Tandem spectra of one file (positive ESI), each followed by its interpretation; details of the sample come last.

Scan(title="S1", pepmass=378.2848, masses=[297.206, 265.180, 259.154, 185.154, 185.081, 157.013, 153.128, 145.086, 135.117, 129.018, 127.076, 113.060, 111.008, 95.049], heights=[15, 8, 16, 5, 67, 6, 10, 6, 6, 100, 18, 10, 5, 6], ann=["C17H29O4+ (C2H11NO2 lost)", "C16H25O3+", "", "C11H21O2+", "C9H13O4+", "", "C10H17O+", "C7H13O3+", "C10H15+", "C5H5O4+", "C7H11O2+", "C6H9O2+", "C5H3O3+", "C6H7O+"])
Assignment: C19H40NO6+; most likely C19H36O6 as [M+NH4]+. No structure assigned. Confidence 0.76. Eluted at 10.6 min.

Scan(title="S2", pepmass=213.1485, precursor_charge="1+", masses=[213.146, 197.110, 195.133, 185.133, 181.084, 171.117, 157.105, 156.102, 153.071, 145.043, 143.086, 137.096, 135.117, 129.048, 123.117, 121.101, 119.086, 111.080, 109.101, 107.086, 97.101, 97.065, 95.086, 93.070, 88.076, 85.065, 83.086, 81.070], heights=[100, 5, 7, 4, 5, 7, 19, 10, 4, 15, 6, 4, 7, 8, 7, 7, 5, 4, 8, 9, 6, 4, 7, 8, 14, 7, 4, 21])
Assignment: By mass alone: 156.102 C8H14NO2+, 137.096 C9H13O+, 135.117 C10H15+, 123.117 C9H15+, 121.101 C9H13+, 111.080 C7H11O+, 109.101 C8H13+, 107.086 C8H11+, 97.101 C7H13+, 97.065 C6H9O+, 95.086 C7H11+, 93.070 C7H9+, 85.065 C5H9O+, 83.086 C6H11+, 81.070 C6H9+. Eluted at 10.6 min.

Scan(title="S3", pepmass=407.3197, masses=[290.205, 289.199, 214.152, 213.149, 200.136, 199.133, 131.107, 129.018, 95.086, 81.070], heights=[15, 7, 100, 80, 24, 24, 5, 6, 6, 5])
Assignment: Tentative composition C21H44NO6+. What was isolated is the M+1 isotope of that ion. Eluted at 10.6 min.

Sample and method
Source given for the study: environmental samples
Instrument: Q Exactive
Run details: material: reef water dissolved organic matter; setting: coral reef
Data set: Moorea2021 Diel PearlJam Recharge
